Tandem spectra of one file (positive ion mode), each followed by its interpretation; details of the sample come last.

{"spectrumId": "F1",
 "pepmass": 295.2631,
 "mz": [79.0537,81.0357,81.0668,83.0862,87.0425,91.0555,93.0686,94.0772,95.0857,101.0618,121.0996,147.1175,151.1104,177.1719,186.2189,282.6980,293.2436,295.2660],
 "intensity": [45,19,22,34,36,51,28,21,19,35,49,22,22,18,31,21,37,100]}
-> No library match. Formula: undetermined. By mass alone: 79.0537 C6H7+. Eluted at 310 s.

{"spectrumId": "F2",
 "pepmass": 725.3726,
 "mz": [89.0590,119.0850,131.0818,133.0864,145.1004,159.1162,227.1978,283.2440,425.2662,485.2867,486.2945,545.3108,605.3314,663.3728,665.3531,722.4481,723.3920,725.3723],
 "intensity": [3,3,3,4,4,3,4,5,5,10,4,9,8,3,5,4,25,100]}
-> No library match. Formula: undetermined. By mass alone: 159.1162 C12H15+, 145.1004 C11H13+, 119.0850 C9H11+, 89.0590 C4H9O2+. Eluted at 334 s.

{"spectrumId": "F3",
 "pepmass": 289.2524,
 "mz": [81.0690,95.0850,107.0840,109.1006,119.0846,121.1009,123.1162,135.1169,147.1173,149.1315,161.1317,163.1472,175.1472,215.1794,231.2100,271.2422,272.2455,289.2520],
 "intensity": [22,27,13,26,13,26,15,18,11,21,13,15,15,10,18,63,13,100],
 "ann": ["C6H9+","C7H11+","C8H11+","C8H13+","C9H11+","C9H13+","C9H15+","C10H15+","","C11H17+","C12H17+","C12H19+","C13H19+","","C17H27+ (loss of C3H6O)","","","precursor"]}
-> C20H33O+; most likely C20H32O as [M+H]+. No structure assigned. Eluted at 295 s.

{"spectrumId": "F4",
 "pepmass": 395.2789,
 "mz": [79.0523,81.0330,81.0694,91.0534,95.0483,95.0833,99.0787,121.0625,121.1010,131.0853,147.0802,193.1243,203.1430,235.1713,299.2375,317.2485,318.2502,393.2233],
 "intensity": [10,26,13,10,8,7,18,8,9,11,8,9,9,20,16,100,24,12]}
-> Tentative composition C23H39O5+. A better scan would help confirm this. Eluted at 302 s.

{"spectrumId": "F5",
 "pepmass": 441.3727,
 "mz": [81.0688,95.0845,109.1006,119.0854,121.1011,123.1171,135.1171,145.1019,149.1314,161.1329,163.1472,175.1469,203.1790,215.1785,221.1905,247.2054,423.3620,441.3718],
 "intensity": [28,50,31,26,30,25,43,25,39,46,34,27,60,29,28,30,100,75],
 "ann": ["C6H9+","C7H11+","C8H13+","C9H11+","C9H13+","C9H15+","","","C11H17+","","C12H19+","C13H19+","C15H23+","C16H23+","","","","precursor"]}
-> The ion is C30H49O2+. Class: Prenol lipids. Eluted at 337 s.

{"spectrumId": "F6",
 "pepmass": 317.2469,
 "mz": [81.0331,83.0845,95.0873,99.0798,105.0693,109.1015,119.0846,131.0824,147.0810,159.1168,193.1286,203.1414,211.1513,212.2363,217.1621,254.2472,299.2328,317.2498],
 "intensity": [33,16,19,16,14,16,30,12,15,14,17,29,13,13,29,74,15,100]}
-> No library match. Formula: undetermined. By mass alone: 119.0846 C9H11+, 105.0693 C8H9+, 99.0798 C6H11O+, 81.0331 C5H5O+. Eluted at 300 s.

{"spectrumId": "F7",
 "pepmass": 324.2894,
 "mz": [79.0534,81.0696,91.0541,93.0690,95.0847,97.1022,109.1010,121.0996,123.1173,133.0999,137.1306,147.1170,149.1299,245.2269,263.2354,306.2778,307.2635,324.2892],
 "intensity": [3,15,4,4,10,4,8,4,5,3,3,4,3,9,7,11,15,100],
 "ann": ["C6H7+","C6H9+","C7H7+","C7H9+","C7H11+","","C8H13+","C9H13+","","C10H13+","","","","","C18H31O+ (loss of C2H7NO)","C20H36NO+ (loss of H2O)","","precursor"]}
-> C20H38NO2+; most likely C20H37NO2 as [M+H]+. No structure assigned. Eluted at 332 s.

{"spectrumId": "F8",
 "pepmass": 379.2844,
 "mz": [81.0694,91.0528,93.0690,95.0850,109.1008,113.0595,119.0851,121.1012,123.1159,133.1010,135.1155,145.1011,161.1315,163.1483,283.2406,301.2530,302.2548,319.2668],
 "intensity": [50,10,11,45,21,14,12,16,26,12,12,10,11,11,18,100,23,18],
 "ann": ["C6H9+","C7H7+","C7H9+","C7H11+","C8H13+","C6H9O2+","C9H11+","C9H13+","C9H15+","C10H13+","C10H15+","C11H13+","C12H17+","","C21H31+ (loss of C2H8O4)","","",""]}
-> C23H39O4+; most likely C23H38O4 as [M+H]+. No structure assigned. Eluted at 295 s.

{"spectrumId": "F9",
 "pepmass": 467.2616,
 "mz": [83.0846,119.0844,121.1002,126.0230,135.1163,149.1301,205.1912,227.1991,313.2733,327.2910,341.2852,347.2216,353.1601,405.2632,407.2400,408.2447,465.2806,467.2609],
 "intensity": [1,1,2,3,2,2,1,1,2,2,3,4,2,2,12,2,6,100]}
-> C23H40NaO8+; most likely C23H40O8 as [M+Na]+. No structure assigned. Eluted at 305 s.

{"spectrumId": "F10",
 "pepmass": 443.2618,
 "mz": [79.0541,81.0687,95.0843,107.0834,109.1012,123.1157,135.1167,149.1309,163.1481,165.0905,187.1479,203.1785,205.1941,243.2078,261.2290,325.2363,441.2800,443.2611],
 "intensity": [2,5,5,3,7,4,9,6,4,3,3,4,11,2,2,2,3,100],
 "ann": ["C6H7+","C6H9+","C7H11+","","C8H13+","C9H15+","C10H15+","C11H17+","C12H19+","C10H13O2+","C14H19+","C15H23+","C15H25+","","","C19H33O4+","","precursor"]}
-> Tentative composition C23H39O8+. A better scan would help confirm this. Eluted at 305 s.
Chance of each structure for C23H38O8 [M+H]+: Cochliobolin E, CC(=O)OCC1C2C(COC3OC(CO)C(O)C(O)C3O)=C(C)C1(C)CCC2C(C)C (0.13); something else (0.87)

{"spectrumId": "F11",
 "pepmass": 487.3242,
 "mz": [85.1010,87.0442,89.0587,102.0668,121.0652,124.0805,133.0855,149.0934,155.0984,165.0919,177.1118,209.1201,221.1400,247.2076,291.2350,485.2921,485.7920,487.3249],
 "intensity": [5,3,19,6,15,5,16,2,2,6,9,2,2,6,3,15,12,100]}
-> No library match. Formula: undetermined. By mass alone: 133.0855 C6H13O3+, 89.0587 C4H9O2+, 85.1010 C6H13+. Eluted at 320 s.

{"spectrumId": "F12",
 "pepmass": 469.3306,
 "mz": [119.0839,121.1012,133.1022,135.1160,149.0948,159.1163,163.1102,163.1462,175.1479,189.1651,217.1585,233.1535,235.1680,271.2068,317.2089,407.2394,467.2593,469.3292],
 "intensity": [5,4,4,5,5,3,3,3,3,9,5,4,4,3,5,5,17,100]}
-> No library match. Formula: undetermined. By mass alone: 159.1163 C12H15+, 149.0948 C10H13O+, 135.1160 C10H15+. Eluted at 327 s.

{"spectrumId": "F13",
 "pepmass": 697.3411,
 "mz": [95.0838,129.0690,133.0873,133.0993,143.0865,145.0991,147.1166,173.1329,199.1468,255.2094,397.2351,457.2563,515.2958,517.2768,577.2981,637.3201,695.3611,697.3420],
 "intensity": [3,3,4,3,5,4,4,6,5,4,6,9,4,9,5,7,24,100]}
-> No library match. Formula: undetermined. Losses from the precursor: C6H12O6 to 517.2768. By mass alone: 129.0690 C10H9+. Eluted at 301 s.

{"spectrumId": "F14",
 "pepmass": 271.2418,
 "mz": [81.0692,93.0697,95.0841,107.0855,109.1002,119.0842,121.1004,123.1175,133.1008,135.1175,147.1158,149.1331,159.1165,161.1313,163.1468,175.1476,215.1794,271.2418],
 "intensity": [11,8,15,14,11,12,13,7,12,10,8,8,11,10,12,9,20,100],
 "ann": ["C6H9+","C7H9+","C7H11+","C8H11+","C8H13+","C9H11+","C9H13+","","C10H13+","","C11H15+","","C12H15+","C12H17+","C12H19+","C13H19+ (loss of C7H12)","","precursor"]}
-> The ion is C20H31+. Eluted at 296 s.

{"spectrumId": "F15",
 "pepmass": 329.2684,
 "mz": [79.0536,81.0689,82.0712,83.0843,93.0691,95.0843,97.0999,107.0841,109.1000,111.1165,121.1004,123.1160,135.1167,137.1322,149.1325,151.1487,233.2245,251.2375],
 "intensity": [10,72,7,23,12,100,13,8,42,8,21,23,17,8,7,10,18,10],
 "ann": ["C6H7+","C6H9+","","C6H11+","C7H9+","C7H11+","C7H13+","C8H11+","C8H13+","C8H15+","C9H13+","C9H15+","C10H15+","C10H17+","C11H17+","","C17H29+ (loss of C2H8O4)",""]}
-> Tentatively Avocadene 1-acetate, C=CCCCCCCCCCCCC(O)CC(O)COC(C)=O or a related isomer (C19H36O4, [M+H]+). Class: Fatty Acyls. Eluted at 328 s.
Chance of each structure for C19H36O4 [M+H]+: Avocadene 1-acetate, C=CCCCCCCCCCCCC(O)CC(O)COC(C)=O (0.67); [(3R,5R)-1,3-dihydroxyheptadec-16-en-5-yl] acetate, C=CCCCCCCCCCCC(CC(O)CCO)OC(C)=O (0.07); 3,5-dihydroxyheptadec-16-enyl acetate, C=CCCCCCCCCCCC(O)CC(O)CCOC(C)=O (0.05); 1,5-dihydroxyheptadec-16-en-3-yl acetate, C=CCCCCCCCCCCC(O)CC(CCO)OC(C)=O (0.04); something else (0.17)

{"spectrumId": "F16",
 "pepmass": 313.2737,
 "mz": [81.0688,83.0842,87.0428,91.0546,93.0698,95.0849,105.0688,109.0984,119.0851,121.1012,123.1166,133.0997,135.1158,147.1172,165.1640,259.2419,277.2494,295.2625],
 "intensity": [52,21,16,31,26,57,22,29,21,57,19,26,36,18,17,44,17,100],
 "ann": ["C6H9+","C6H11+","C4H7O2+","C7H7+","C7H9+","C7H11+","C8H9+","","C9H11+","C9H13+","C9H15+","C10H13+","C10H15+","","","","","C19H35O2+ (loss of H2O)"]}
-> C19H37O3+; most likely C19H36O3 as [M+H]+. No structure assigned. Eluted at 308 s.

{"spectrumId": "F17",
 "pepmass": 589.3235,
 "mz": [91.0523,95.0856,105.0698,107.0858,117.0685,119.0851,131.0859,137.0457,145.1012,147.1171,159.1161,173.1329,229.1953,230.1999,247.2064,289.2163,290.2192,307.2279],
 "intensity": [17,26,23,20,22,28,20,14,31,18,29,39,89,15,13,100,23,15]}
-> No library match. Formula: undetermined. By mass alone: 159.1161 C12H15+, 119.0851 C9H11+, 105.0698 C8H9+. Eluted at 295 s.

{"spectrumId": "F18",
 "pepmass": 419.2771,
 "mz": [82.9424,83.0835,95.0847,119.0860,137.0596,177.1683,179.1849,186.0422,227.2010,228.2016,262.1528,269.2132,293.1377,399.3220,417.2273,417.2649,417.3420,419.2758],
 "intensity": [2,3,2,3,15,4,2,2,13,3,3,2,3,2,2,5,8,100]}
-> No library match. Formula: undetermined. By mass alone: 95.0847 C7H11+. Eluted at 332 s.

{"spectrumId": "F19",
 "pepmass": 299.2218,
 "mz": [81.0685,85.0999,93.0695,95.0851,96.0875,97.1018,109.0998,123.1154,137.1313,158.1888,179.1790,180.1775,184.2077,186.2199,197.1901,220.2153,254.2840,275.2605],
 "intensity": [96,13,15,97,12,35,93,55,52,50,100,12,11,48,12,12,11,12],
 "ann": ["C6H9+","C6H13+","C7H9+","C7H11+","","","C8H13+","C9H15+","C10H17+","","C13H23+","","","","","","",""]}
-> The ion is C17H31O4+. A better scan would help confirm this. Eluted at 312 s.

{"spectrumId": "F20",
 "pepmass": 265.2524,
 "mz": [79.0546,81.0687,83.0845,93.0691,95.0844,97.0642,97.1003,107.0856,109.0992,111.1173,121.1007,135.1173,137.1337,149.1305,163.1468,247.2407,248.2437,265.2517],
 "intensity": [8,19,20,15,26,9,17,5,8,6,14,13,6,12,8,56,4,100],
 "ann": ["C6H7+","C6H9+","C6H11+","C7H9+","C7H11+","C6H9O+","C7H13+","C8H11+","","","C9H13+","","","","C12H19+","C18H31+ (loss of H2O)","","precursor"]}
-> The ion is C18H33O+. Eluted at 327 s.

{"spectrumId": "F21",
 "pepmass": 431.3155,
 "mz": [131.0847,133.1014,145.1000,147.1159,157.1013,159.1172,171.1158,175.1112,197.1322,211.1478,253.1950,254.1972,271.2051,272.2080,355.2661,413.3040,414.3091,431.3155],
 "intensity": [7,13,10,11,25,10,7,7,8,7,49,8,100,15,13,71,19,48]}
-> C27H43O4+; most likely C27H42O4 as [M+H]+. No structure assigned. Eluted at 300 s.

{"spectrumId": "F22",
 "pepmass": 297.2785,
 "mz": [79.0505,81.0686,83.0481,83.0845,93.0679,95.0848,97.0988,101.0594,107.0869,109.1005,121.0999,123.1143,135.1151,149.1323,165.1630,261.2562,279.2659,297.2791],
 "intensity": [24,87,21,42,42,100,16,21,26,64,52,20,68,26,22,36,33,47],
 "ann": ["","C6H9+","C5H7O+","C6H11+","","C7H11+","","C5H9O2+","","C8H13+","C9H13+","","C10H15+","C11H17+","C12H21+","C19H33+ (loss of 2 H2O)","C19H35O+ (loss of H2O)","precursor"]}
-> C19H37O2+; most likely C19H36O2 as [M+H]+. No structure assigned. Eluted at 334 s.

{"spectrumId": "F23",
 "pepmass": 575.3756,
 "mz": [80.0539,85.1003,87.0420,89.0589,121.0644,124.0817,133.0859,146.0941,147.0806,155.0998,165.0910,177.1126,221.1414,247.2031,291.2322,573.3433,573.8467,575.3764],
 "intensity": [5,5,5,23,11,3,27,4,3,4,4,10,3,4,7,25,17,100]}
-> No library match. Formula: undetermined. By mass alone: 121.0644 C8H9O+, 89.0589 C4H9O2+, 85.1003 C6H13+. Eluted at 321 s.

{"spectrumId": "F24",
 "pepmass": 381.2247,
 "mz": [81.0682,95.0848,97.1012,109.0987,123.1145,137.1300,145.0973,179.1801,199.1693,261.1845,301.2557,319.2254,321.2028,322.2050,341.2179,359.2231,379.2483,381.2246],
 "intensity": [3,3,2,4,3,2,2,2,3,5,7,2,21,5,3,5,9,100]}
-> Tentative composition C19H34NaO6+. A better scan would help confirm this. Eluted at 307 s.

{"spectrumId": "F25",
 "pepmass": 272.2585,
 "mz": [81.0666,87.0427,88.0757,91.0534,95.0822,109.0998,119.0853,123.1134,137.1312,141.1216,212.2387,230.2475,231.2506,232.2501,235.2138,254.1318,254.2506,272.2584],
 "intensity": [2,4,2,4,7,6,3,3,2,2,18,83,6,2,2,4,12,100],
 "ann": ["","C4H7O2+","","C7H7+","","C8H13+","","","","","","C14H32NO+ (loss of C2H2O)","","","","","","precursor"]}
-> The ion is C16H34NO2+. A better scan would help confirm this. Eluted at 300 s.

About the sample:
Organism or sample type: Homo sapiens
Mass spectrometer: maXis
Preparation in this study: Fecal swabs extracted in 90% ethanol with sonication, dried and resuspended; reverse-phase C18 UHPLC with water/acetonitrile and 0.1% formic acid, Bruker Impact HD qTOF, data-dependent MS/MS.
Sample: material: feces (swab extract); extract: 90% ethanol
Project: AMG 500 09202016
Keywords: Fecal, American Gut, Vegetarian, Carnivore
